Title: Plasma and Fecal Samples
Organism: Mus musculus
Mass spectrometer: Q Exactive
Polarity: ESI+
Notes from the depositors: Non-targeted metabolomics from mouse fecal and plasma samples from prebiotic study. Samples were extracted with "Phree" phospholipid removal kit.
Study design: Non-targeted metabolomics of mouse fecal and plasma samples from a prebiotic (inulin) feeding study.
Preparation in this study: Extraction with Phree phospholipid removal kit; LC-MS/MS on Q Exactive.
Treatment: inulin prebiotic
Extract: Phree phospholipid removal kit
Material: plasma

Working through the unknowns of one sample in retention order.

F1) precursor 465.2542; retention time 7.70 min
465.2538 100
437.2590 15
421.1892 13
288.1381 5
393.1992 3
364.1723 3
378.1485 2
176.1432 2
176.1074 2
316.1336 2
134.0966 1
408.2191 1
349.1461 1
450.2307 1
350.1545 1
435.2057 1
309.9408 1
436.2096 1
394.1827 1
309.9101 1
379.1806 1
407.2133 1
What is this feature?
Mass differences fit CO to 437.2590. Fragments with one fitting formula: 134.0966 C9H12N+.

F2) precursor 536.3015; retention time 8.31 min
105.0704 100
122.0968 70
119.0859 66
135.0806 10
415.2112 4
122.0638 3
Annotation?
Formula candidates: C32H42NO6+ (88% of fragment height). Under C32H42NO6+: assigned ions: 415.2112 C24H31O6+, 135.0806 C9H11O+, 122.0968 C8H12N+, 119.0859 C9H11+, 105.0704 C8H9+.

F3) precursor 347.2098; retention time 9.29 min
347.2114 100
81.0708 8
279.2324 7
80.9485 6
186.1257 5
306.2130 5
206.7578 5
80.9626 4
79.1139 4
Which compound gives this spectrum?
The ion is C21H28N2NaO+. Another ion of the same compound would help confirm this.

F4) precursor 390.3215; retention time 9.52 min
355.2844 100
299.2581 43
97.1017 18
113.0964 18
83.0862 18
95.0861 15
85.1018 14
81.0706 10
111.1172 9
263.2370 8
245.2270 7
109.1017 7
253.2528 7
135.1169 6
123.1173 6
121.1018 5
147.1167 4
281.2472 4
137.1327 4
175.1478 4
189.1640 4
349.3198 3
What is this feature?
Probably MG 18:1;O, C21H40O5, as [M+NH4]+.
Peak assignments: 355.2844 C21H39O4+ (loss of H2O + NH3); 299.2581 C18H35O3+ (loss of C3H9NO2); 263.2370 C18H31O+; 253.2528 C17H33O+; 245.2270 C18H29+; 147.1167 C11H15+; 135.1169 C10H15+; 123.1173 C9H15+; 121.1018 C9H13+; 113.0964 C7H13O+; 111.1172 C8H15+; 109.1017 C8H13+; 97.1017 C7H13+; 95.0861 C7H11+; 85.1018 C6H13+; 83.0862 C6H11+; 81.0706 C6H9+

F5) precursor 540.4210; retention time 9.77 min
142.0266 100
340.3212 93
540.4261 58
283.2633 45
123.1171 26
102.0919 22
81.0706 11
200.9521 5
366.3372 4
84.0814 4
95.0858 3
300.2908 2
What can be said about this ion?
Fragments with one fitting formula: 123.1171 C9H15+, 102.0919 C5H12NO+, 81.0706 C6H9+.

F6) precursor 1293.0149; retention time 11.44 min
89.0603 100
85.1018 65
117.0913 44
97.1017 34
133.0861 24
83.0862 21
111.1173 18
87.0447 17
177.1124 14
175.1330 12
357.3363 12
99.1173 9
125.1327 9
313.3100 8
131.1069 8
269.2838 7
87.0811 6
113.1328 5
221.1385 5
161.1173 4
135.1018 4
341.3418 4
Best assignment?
Fragments with one fitting formula: 133.0861 C6H13O3+, 131.1069 C7H15O2+, 125.1327 C9H17+, 117.0913 C6H13O2+, 113.1328 C8H17+, 111.1173 C8H15+, 99.1173 C7H15+, 97.1017 C7H13+, 89.0603 C4H9O2+, 87.0811 C5H11O+, 87.0447 C4H7O2+, 85.1018 C6H13+, 83.0862 C6H11+. Possible markers: 133.0861 (polyethylene glycol unit), 89.0603 (polyethylene glycol unit).

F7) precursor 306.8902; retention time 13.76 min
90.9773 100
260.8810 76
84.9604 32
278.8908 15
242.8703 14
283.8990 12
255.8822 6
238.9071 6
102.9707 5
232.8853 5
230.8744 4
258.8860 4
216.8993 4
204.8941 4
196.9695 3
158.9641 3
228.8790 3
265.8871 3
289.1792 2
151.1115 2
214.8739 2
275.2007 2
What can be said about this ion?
Likely inorganic or metal-containing ion.
